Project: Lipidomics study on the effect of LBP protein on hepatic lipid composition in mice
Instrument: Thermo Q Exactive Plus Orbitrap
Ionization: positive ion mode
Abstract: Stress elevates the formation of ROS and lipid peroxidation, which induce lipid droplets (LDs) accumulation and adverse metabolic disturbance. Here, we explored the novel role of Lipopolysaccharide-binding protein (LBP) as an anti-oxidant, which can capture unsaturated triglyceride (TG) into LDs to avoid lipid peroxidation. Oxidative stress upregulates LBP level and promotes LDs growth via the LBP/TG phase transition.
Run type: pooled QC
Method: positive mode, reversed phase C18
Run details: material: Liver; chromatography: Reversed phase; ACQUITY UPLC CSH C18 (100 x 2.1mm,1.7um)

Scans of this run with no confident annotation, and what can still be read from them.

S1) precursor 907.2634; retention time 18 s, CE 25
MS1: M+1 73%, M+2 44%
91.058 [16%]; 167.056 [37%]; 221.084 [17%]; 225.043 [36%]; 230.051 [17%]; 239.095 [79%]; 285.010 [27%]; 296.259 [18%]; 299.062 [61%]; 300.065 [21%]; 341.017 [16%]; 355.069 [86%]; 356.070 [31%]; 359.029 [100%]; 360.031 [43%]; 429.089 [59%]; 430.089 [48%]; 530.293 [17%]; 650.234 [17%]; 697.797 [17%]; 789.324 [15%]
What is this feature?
Reads as siloxane background ion.

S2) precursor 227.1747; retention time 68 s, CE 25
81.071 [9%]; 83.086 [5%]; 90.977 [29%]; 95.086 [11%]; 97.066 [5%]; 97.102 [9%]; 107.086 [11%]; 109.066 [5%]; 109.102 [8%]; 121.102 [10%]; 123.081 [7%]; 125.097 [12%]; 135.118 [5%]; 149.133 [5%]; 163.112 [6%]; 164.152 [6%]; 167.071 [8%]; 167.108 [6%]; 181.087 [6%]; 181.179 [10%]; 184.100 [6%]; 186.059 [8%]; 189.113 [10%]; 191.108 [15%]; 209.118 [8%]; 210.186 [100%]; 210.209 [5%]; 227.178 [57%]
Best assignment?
Fragments with one fitting formula: 135.118 C10H15+, 123.081 C8H11O+, 121.102 C9H13+, 109.102 C8H13+, 107.086 C8H11+, 97.102 C7H13+, 97.066 C6H9O+, 95.086 C7H11+, 81.071 C6H9+.

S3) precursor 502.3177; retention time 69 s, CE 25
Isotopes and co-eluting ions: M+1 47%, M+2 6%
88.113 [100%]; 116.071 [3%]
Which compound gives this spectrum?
Fragments with one fitting formula: 88.113 C5H14N+. Formula candidates: C29H44NO6+ 0.81.

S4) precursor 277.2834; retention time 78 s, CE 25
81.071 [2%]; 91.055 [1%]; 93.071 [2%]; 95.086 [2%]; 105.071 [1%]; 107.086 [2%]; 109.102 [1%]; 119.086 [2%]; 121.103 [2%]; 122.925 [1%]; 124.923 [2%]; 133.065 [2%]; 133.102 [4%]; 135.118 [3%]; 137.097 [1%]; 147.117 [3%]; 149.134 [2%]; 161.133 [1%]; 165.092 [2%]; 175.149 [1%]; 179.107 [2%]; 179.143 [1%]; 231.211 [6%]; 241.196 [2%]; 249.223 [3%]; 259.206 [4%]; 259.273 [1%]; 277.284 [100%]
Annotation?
Mass differences fit H2O to 259.273.

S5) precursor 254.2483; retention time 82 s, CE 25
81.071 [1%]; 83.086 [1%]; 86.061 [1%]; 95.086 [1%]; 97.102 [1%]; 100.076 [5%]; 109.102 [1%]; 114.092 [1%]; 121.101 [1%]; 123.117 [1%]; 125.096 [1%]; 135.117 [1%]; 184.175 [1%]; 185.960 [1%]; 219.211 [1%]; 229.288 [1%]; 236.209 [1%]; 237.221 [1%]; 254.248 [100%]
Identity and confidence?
Mass differences fit H2O + NH3 to 219.211. Formula candidates: C16H32NO+ 0.85. Under C16H32NO+: fragment formulas: 135.117 C10H15+, 125.096 C8H13O+, 123.117 C9H15+, 121.101 C9H13+, 114.092 C6H12NO+, 109.102 C8H13+, 100.076 C5H10NO+, 97.102 C7H13+, 95.086 C7H11+, 86.061 C4H8NO+, 83.086 C6H11+, 81.071 C6H9+.

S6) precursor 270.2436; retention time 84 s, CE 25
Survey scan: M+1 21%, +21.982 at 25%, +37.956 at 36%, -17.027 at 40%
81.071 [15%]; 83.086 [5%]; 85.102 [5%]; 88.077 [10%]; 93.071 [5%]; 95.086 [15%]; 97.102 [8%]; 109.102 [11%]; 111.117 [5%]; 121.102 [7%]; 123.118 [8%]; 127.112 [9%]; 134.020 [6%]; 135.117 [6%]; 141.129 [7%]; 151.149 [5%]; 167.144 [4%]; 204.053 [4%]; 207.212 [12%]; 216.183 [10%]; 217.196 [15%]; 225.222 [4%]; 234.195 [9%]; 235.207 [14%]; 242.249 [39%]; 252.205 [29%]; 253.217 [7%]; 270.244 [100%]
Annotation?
Ion formula C16H32NO2+; adduct and structure open.
Peak formulas, by exact mass: 81.071 C6H9+; 83.086 C6H11+; 85.102 C6H13+; 88.077 C4H10NO+; 93.071 C7H9+; 95.086 C7H11+; 97.102 C7H13+; 109.102 C8H13+; 111.117 C8H15+; 121.102 C9H13+; 123.118 C9H15+; 127.112 C8H15O+; 135.117 C10H15+; 141.129 C9H17O+; 151.149 C11H19+; 167.144 C11H19O+; 207.212 C15H27+; 217.196 C16H25+; 225.222 C15H29O+; 235.207 C16H27O+; 270.244 C16H32NO2+ precursor

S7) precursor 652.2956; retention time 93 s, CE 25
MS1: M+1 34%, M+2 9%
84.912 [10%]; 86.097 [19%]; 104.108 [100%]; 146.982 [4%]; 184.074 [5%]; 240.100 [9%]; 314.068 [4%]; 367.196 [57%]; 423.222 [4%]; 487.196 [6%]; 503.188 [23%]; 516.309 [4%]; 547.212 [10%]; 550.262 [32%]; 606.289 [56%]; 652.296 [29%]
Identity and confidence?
Fragments with one fitting formula: 104.108 C5H14NO+, 86.097 C5H12N+. Often a marker: 104.108 (choline); isomers are possible.

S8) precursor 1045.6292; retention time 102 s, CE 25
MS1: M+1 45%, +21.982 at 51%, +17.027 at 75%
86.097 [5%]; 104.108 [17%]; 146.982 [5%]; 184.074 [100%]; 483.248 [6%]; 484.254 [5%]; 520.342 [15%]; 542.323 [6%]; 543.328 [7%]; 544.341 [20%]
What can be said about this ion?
Fragments with one fitting formula: 104.108 C5H14NO+, 86.097 C5H12N+. Often a marker: 104.108 (choline); isomers are possible.

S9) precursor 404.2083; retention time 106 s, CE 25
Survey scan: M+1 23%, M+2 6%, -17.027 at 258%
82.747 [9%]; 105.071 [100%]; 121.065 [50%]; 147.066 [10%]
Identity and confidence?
Likely formula C22H26O6 ([M+NH4]+, ion C22H30NO6+).
Peak formulas, by exact mass: 105.071 C8H9+; 121.065 C8H9O+; 147.066 C6H11O4+
Structure candidates for C22H26O6 [M+NH4]+, most likely first: Cc1ccc(C2OC3COC(c4ccc(C)cc4)OC3C(C(O)CO)O2)cc1 47%; Cc1ccc(C2OCC(C(O)C(O)C3COC(c4ccc(C)cc4)O3)O2)cc1 9%; Cc1ccccc1C1OC2COC(c3ccccc3C)OC2C(C(O)CO)O1 4%; Cc1ccc(C2OCC(C3OC(c4ccc(C)cc4)OC3C(O)CO)O2)cc1 3%; other 37%

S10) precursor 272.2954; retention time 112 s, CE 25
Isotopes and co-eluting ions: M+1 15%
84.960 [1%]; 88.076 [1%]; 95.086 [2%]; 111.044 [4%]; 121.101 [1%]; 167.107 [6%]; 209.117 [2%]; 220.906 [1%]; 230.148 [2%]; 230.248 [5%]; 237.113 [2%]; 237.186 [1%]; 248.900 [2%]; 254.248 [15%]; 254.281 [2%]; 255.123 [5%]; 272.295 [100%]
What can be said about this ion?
Mass differences fit C3H6 to 230.248. Fragments with one fitting formula: 88.076 C4H10NO+.

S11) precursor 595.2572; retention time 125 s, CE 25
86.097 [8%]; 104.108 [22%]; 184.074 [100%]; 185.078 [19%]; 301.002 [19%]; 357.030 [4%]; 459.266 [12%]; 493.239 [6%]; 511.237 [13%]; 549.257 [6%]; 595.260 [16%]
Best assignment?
Fragments with one fitting formula: 104.108 C5H14NO+, 86.097 C5H12N+. Often a marker: 104.108 (choline); isomers are possible.

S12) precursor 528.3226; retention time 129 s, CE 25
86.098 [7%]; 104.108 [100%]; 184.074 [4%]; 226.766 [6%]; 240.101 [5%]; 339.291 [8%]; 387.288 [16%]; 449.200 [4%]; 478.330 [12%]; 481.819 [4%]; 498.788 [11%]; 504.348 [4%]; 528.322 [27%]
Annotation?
Fragments with one fitting formula: 104.108 C5H14NO+, 86.098 C5H12N+. Often a marker: 104.108 (choline); isomers are possible.

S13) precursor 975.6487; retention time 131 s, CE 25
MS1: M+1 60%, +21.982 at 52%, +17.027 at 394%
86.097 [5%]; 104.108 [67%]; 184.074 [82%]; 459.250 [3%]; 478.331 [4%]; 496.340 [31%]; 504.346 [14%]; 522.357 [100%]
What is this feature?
Fragments with one fitting formula: 104.108 C5H14NO+, 86.097 C5H12N+. Often a marker: 104.108 (choline); isomers are possible.

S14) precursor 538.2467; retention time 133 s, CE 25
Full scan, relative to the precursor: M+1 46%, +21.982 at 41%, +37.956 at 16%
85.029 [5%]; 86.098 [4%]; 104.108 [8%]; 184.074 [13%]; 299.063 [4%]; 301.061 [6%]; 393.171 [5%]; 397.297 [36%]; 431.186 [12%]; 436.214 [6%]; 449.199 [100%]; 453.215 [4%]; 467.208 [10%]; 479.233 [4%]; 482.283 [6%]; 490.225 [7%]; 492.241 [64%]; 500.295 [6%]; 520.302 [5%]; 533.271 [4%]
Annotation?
Mass differences fit CH2O2 to 492.241. Fragments with one fitting formula: 104.108 C5H14NO+, 85.029 C4H5O2+.

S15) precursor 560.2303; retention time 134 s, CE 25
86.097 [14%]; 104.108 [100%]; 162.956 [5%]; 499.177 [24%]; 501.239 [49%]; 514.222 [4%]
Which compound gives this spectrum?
Fragments with one fitting formula: 104.108 C5H14NO+, 86.097 C5H12N+. Often a marker: 104.108 (choline); isomers are possible. The spectrum may be mixed.
